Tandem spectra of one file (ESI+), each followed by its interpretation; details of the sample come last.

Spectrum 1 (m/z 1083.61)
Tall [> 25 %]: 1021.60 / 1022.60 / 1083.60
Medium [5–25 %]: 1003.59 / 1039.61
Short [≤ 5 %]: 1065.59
Tentative composition C54H92NaO20+. Retention 904 s.
Ranked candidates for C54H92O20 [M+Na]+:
CCC1C(O)C(O)(C(O)C(=O)O)OC(CC2CC(OC)C(C)C3(O2)OC(C)(C2CCC(C4CCC(C5OC(C)(O)C(C)C(OC6CCC(OC)C(C)O6)C5C)O4)O2)C(OC2CCC(OC)C(C)O2)C3C)C1(C)OC (0.07)
COC1CCC(OC2C(C)C(C3CCC(C4CCC(C5(C)OC6(OC(CC7OC(O)(C(O)C(=O)O)C(C)C(OC)C7(C)OC)CC(OC)C6C)C(C)C5OC5CCC(OC)C(C)O5)O4)O3)OC(C)(O)C2C)OC1C (0.04)
not listed (0.89)

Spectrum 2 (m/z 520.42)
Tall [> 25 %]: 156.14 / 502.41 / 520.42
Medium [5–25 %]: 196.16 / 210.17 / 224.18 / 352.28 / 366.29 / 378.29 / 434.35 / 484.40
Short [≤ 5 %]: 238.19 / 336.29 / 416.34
Tentative composition C28H58NO7+. Retention 937 s.

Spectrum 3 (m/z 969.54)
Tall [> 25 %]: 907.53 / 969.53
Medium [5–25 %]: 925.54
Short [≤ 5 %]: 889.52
Tentatively Antibiotic K 41, COC1CCC(OC2C(C)C(C3CCC(C4CCC(C5(C)OC6(OC(CC7OC(O)(C(O)C(=O)O)C(C)C(OC)C7(C)OC)CC(OC)C6C)C(C)C5OC)O4)O3)OC(C)(O)C2C)OC1C (C48H82O18, [M+Na]+). Class: Organooxygen compounds. Retention 1002 s.
Ranked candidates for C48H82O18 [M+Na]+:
Antibiotic K 41, COC1CCC(OC2C(C)C(C3CCC(C4CCC(C5(C)OC6(OC(CC7OC(O)(C(O)C(=O)O)C(C)C(OC)C7(C)OC)CC(OC)C6C)C(C)C5OC)O4)O3)OC(C)(O)C2C)OC1C (0.69)
COC1CCOC(OC2C(C)C(C3CCC(C4CCC(C5(C)OC6(OC(CC7OC(O)(C(O)C(=O)O)C(C)C(OC)C7(C)OC)CC(OC)C6C)C(C)C5OC)O4)O3)OC(C)(O)C2C)C1C (0.10)
not listed (0.21)

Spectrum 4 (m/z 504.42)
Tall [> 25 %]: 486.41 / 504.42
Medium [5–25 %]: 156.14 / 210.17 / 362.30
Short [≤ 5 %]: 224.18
Tentative composition C28H58NO6+. Retention 882 s.
Ranked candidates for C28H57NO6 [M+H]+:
N-docosyl-2,3,4,5,6-pentahydroxyhexanamide, CCCCCCCCCCCCCCCCCCCCCCNC(=O)C(O)C(O)C(O)C(O)CO (0.10)
not listed (0.90)

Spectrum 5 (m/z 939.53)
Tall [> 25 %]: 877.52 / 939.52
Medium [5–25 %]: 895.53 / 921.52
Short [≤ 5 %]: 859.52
[M+Na]+ of C47H80O17; a weak lead is maduramicin acid, COC1CC(OC2CC(C3OC(C)(O)C(C)CC3C)OC2C2(C)CCC(C3(C)CCC4(CC(O)C(C)C(C(C)C5OC(O)(CC(=O)O)C(C)C(OC)C5OC)O4)O3)O2)OC(C)C1OC or something close to it. Retention 750 s.
Ranked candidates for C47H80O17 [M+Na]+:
maduramicin acid, COC1CC(OC2CC(C3OC(C)(O)C(C)CC3C)OC2C2(C)CCC(C3(C)CCC4(CC(O)C(C)C(C(C)C5OC(O)(CC(=O)O)C(C)C(OC)C5OC)O4)O3)O2)OC(C)C1OC (0.21)
COC1CC(CC2OC(O)(C(O)C(=O)O)C(C)C(OC)C2(C)OC)OC2(OC(C)(C3CCC(C4CCC(C5OC(C)(O)C(C)C(OCC6CCCCO6)C5C)O4)O3)C(OC)C2C)C1C (0.07)
C15-demethoxy K41-A, COC1CCC(OC2C(C)C(C3CCC(C4CCC(C5(C)CC(C)C6(OC(CC7OC(O)(C(O)C(=O)O)C(C)C(OC)C7(C)OC)CC(OC)C6C)O5)O4)O3)OC(C)(O)C2C)OC1C (0.04)
not listed (0.68)

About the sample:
Sample origin: Streptomyces sp.
Method: positive mode LC-MS/MS
Strain: SCSIO 001680 (strain 63)
Medium: R5A
Material: culture supernatant and cell pellet extract
Time: 6 days
Study: Streptomyces sp. SCSIO 001680 associated with nudibranch
